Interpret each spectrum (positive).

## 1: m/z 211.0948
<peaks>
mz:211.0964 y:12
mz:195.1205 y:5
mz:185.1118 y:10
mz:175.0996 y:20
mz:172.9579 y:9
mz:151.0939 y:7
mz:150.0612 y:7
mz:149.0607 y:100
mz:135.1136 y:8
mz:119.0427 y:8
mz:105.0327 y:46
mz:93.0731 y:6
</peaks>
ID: Ion formula probably C9H16NaO4+. The call may need more than this one scan. RT = 2.4 min

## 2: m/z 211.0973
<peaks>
mz:199.0463 y:6
mz:195.1224 y:5
mz:191.9398 y:6
mz:172.0060 y:5
mz:149.0592 y:100 label:C9H9O2+ loss of C2H6O2
mz:142.0801 y:6
mz:134.0986 y:5
mz:126.0334 y:6
mz:123.0445 y:14 label:C7H7O2+ loss of C4H8O2
mz:105.0330 y:34 label:C7H5O+ benzoyl
mz:105.0032 y:7
</peaks>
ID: Likely 2-(2-Hydroxyethoxy)ethyl benzoate, O=C(OCCOCCO)c1ccccc1 (C11H14O4, [M+H]+). Confidence 0.70. RT = 2.4 min.
Candidates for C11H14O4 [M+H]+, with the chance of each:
  2-(2-Hydroxyethoxy)ethyl benzoate, O=C(OCCOCCO)c1ccccc1, p=70%
  not listed, p=30%

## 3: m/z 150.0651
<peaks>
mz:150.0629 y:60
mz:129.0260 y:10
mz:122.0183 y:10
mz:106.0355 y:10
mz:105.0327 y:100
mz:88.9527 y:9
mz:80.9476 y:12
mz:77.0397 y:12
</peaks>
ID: Ion formula probably C7H8N3O+. The call may need more than this one scan. RT = 2.5 min

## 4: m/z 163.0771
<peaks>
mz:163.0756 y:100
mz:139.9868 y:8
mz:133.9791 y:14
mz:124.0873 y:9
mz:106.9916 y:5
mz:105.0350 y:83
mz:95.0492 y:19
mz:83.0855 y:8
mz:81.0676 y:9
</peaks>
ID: Small ions: 95.0492 C6H7O+, 83.0855 C6H11+. RT = 2.7 min

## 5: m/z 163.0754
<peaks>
mz:163.0752 y:100 label:C10H11O2+ (precursor)
mz:158.9988 y:7
mz:148.0557 y:10
mz:147.0464 y:6
mz:139.9817 y:9
mz:139.0589 y:8
mz:137.0537 y:7
mz:135.0393 y:9
mz:129.9677 y:6
mz:127.9734 y:7
mz:127.0915 y:7
mz:105.0337 y:85 label:C7H5O+ loss of C3H6O
mz:95.0467 y:5
</peaks>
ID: Ion C10H11O2+, likely [M+H]+ of C10H10O2; structure open. Confidence 0.84. RT = 2.7 min.
Candidates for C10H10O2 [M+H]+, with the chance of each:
  1-(7-methoxycyclohepta-1,3,4,6-tetraen-1-yl)ethanone, COC1=CC=C=CC=C1C(C)=O, p=26%
  Benzoylacetone, CC(=O)CC(=O)c1ccccc1, p=21%
  Allyl benzoate, C=CCOC(=O)c1ccccc1, p=16%
  not listed, p=37%

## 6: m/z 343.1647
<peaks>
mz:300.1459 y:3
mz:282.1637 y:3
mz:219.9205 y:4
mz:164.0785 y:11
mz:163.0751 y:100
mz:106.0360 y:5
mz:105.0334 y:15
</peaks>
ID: Ranked ion formulas (unconfirmed): C19H23N2O4+ 0.67. The first would be C19H22N2O4 as [M+H]+. Under C19H23N2O4+: fragments: 163.0751 C10H11O2+, 105.0334 C7H5O+. RT = 3.7 min

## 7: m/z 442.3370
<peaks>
mz:426.3177 y:19
mz:425.3121 y:86 label:C21H45O8+ loss of NH3
mz:425.2524 y:9
mz:414.1096 y:9
mz:355.7743 y:10
mz:271.0318 y:9
mz:233.1747 y:34 label:C12H25O4+
mz:177.0615 y:11
mz:175.1318 y:41 label:C9H19O3+
mz:152.9955 y:11
mz:149.0256 y:11
mz:145.0166 y:10
mz:117.0909 y:100 label:C6H13O2+
mz:105.0357 y:9
</peaks>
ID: Tentatively PPG (7), CC(O)COC(C)COC(C)COC(C)COC(C)COC(C)COC(C)CO (C21H44O8, [M+NH4]+). Class: Organooxygen compounds. Confidence 0.60. RT = 3.9 min.
Candidates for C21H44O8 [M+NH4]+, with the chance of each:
  PPG (7), CC(O)COC(C)COC(C)COC(C)COC(C)COC(C)COC(C)CO, p=60%
  not listed, p=40%

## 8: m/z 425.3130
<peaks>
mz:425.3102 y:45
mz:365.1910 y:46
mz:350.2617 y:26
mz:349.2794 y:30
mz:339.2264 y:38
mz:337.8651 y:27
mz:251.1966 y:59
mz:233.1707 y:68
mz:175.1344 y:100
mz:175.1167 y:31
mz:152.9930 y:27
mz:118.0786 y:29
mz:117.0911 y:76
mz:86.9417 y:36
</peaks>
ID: Small ions: 117.0911 C6H13O2+. RT = 3.9 min

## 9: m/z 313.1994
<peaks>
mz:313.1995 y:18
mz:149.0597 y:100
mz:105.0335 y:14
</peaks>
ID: Ranked ion formulas (unconfirmed): C17H29O5+ 0.24. RT = 4.0 min

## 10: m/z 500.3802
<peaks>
mz:500.3783 y:47 label:C24H54NO9+ (precursor)
mz:485.3405 y:9
mz:484.3580 y:10
mz:483.3516 y:100 label:C24H51O9+ loss of NH3
mz:425.3216 y:13
mz:349.2577 y:14
mz:310.2379 y:13
mz:282.1444 y:8
mz:234.1775 y:9
mz:233.1768 y:40 label:C15H23NO+•
mz:175.1339 y:49
mz:135.1059 y:11
mz:117.0906 y:84 label:C6H13O2+
mz:99.0815 y:7
</peaks>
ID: The ion is C24H54NO9+. Class: Organooxygen compounds. This scan alone may not settle the call. Confidence 0.96. RT = 4.3 min

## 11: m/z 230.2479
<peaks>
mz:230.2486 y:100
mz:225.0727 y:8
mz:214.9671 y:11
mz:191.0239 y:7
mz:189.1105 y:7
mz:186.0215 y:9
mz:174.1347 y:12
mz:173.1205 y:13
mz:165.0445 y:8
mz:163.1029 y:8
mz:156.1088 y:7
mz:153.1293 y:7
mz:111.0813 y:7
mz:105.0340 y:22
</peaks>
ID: Ion formula probably C14H32NO+. RT = 4.6 min

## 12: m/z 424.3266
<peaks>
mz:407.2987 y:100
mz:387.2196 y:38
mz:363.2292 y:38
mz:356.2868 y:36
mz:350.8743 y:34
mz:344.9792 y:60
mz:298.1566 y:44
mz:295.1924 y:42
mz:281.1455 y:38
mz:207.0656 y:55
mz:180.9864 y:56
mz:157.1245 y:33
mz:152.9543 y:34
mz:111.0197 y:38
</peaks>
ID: Mass differences fit NH3 to 407.2987. RT = 4.9 min

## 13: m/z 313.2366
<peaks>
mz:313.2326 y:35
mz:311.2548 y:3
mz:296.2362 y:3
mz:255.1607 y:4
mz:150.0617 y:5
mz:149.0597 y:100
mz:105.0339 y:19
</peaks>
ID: Ranked ion formulas (unconfirmed): C18H33O4+ 0.89. The first would be C18H32O4 as [M+H]+. Under C18H33O4+: peaks explained: 149.0597 C9H9O2+, 105.0339 C7H5O+. RT = 5.5 min

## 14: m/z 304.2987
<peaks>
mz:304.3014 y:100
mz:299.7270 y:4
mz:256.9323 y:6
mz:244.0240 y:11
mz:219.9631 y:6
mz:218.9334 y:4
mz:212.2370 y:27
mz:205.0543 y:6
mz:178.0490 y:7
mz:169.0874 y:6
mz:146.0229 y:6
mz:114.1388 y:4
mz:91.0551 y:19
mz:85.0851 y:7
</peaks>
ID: The ion is C21H38N+. RT = 5.7 min

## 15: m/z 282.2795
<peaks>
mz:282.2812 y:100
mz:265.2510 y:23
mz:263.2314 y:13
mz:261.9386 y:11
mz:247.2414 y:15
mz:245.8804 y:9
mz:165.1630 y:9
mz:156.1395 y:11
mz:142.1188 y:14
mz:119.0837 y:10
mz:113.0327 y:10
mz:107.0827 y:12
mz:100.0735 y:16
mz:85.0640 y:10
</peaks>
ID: Mass differences fit H2O + NH3 to 247.2414. Small ions: 165.1630 C12H21+. RT = 5.8 min

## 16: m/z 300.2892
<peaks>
mz:300.2914 y:8 label:C18H38NO2+ (precursor)
mz:288.1566 y:9
mz:283.2859 y:37
mz:282.3214 y:11
mz:282.2772 y:100 label:C18H36NO+ loss of H2O
mz:276.9141 y:8
mz:265.2601 y:21
mz:247.2420 y:21 label:C18H31+ loss of 2 H2O + NH3
mz:228.2814 y:9
mz:149.1331 y:10 label:C11H17+ loss of C7H21NO2
mz:149.0619 y:9
mz:138.9273 y:9
mz:137.1335 y:9
mz:97.1035 y:12
</peaks>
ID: Ion C18H38NO2+, likely [M+H]+ of C18H37NO2; structure open. Confidence 0.79. RT = 5.8 min

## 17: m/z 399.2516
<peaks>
mz:399.2543 y:42 label:C18H40O7P+ (precursor)
mz:380.3026 y:9
mz:379.3140 y:10
mz:299.1624 y:100 label:C12H28O6P+ loss of C6H12O
mz:283.2670 y:8
mz:283.2256 y:7 label:C17H31O3+ loss of CH9O4P
mz:269.1466 y:6
mz:264.2861 y:6
mz:261.1175 y:8
mz:210.1781 y:9
mz:200.0855 y:8
mz:199.0698 y:53
mz:101.0966 y:11 label:C6H13O+
mz:81.0677 y:6
</peaks>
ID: Tentatively Tri(butoxyethyl)phosphate, CCCCOCCOP(=O)(OCCOCCCC)OCCOCCCC (C18H39O7P, [M+H]+). Class: Organic phosphoric acids and derivatives. Confidence 0.52. RT = 6.0 min.
Candidates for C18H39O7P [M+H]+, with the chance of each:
  Tri(butoxyethyl)phosphate, CCCCOCCOP(=O)(OCCOCCCC)OCCOCCCC, p=68%
  tris[1-(2-methylpropoxy)ethyl] phosphate, CC(C)COC(C)OP(=O)(OC(C)OCC(C)C)OC(C)OCC(C)C, p=11%
  not listed, p=21%

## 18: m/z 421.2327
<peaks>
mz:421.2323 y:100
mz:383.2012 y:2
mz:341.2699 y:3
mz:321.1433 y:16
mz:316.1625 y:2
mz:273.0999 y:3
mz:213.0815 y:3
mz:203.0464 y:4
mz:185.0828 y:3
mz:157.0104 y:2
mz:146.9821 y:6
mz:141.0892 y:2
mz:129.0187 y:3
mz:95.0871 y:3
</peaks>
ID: Tentatively Tri(butoxyethyl)phosphate, CCCCOCCOP(=O)(OCCOCCCC)OCCOCCCC (C18H39O7P, [M+Na]+). RT = 6.0 min

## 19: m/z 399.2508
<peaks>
mz:399.2515 y:74 label:C18H40O7P+ (precursor)
mz:319.2934 y:5
mz:301.1654 y:6
mz:300.1622 y:13
mz:299.1622 y:100 label:C12H28O6P+ loss of C6H12O
mz:283.2609 y:9
mz:199.0728 y:59 label:C6H16O5P+
mz:169.0258 y:5 label:C4H10O5P+
mz:153.0557 y:4
mz:149.0302 y:5
mz:143.0082 y:5
mz:125.0030 y:14
mz:101.0959 y:29 label:C6H13O+
mz:83.0847 y:8 label:C6H11+
</peaks>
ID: Likely Tri(butoxyethyl)phosphate, CCCCOCCOP(=O)(OCCOCCCC)OCCOCCCC (C18H39O7P, [M+H]+). Class: Organic phosphoric acids and derivatives. Confidence 0.87. RT = 6.0 min.
Candidates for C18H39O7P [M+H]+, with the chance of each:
  Tri(butoxyethyl)phosphate, CCCCOCCOP(=O)(OCCOCCCC)OCCOCCCC, p=87%
  tris[2-(2-methylpropoxy)ethyl] phosphate, CC(C)COCCOP(=O)(OCCOCC(C)C)OCCOCC(C)C, p=3%
  not listed, p=10%

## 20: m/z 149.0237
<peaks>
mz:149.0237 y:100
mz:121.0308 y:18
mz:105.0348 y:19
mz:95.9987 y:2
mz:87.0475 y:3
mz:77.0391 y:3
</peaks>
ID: Ion formula probably C8H5O3+. RT = 6.2 min

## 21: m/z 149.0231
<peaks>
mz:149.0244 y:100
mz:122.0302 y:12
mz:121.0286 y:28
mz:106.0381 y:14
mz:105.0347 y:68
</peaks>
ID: Ion formula probably C8H5O3+. The call may need more than this one scan. RT = 6.2 min

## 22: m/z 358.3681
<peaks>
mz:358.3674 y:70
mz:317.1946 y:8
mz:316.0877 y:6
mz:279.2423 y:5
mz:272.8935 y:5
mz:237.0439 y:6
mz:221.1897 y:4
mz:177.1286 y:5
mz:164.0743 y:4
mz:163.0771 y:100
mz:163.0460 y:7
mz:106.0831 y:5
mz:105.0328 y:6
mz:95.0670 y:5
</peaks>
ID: Ion formula probably C22H48NO2+. Some main peaks are unassigned, so the spectrum may be mixed. RT = 6.4 min

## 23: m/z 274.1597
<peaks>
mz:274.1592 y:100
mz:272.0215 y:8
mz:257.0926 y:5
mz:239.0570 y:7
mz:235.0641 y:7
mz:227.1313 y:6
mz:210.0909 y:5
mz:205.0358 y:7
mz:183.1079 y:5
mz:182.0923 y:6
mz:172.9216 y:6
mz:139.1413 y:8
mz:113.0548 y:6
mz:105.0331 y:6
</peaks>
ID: Ion formula probably C20H20N+. This scan alone may not settle the call. RT = 6.6 min

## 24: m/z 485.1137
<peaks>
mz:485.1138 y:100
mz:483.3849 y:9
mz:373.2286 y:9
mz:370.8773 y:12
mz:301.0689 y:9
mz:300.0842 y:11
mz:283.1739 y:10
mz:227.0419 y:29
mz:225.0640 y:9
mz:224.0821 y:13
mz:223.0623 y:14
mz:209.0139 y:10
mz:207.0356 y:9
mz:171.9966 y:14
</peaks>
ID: Ion formula probably C23H21F3N2NaO3S+. This ion alone may not settle the call. Confidence 0.82. RT = 6.9 min

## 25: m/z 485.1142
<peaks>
mz:485.1118 y:100 label:C23H21F3N2NaO3S+ (precursor)
mz:365.1482 y:3
mz:357.0832 y:3
mz:302.0644 y:3
mz:301.0629 y:3
mz:299.0890 y:5
mz:298.0948 y:3
mz:285.0389 y:3
mz:277.0916 y:2 label:C13H13F3N2Na+
mz:269.0033 y:3
mz:227.0453 y:4
mz:226.0385 y:4
mz:225.0451 y:6
mz:223.0649 y:6
</peaks>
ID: Ion formula probably C23H21F3N2NaO3S+. This ion alone may not settle the call. Confidence 0.80. RT = 6.9 min

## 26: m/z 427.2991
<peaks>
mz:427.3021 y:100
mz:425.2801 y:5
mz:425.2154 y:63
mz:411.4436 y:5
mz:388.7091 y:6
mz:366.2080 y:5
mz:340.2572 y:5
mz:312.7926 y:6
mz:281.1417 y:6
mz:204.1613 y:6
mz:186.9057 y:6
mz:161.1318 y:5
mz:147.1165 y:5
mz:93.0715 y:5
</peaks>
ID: Small ions: 161.1318 C12H17+, 147.1165 C11H15+. RT = 7.3 min

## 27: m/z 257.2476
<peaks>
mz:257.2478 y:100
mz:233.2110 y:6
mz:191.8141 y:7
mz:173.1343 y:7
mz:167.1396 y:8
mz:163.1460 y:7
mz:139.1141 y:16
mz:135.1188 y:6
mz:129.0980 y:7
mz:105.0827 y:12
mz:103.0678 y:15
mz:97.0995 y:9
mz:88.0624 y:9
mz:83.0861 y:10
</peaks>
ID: Ion C16H33O2+, likely [M+H]+ of C16H32O2; structure open. RT = 7.5 min

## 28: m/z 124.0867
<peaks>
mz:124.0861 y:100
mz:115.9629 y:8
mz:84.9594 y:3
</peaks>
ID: Ion formula probably C6H10N3+. RT = 7.6 min

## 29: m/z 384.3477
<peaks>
mz:369.0853 y:5
mz:368.3474 y:6
mz:366.2813 y:5
mz:340.3514 y:11
mz:339.3445 y:27
mz:339.3076 y:11
mz:338.3432 y:100 label:C22H44NO+ loss of CH2O2
mz:322.3112 y:8 label:C21H40NO+ loss of C2H6O2
mz:321.3147 y:17 label:C22H41O+ loss of CH5NO2
mz:321.2781 y:8 label:C21H37O2+ loss of C2H9NO
mz:290.8237 y:5
mz:283.0545 y:5
mz:163.1537 y:6
mz:121.0161 y:7
</peaks>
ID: Ion formula probably C23H46NO3+. Confidence 0.90. RT = 7.6 min

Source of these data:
Mass spectrometer: maXis
Study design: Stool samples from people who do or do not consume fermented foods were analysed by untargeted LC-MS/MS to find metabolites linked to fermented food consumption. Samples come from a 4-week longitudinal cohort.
Sample: run type: blank
Title: Danone fermentation study
Repository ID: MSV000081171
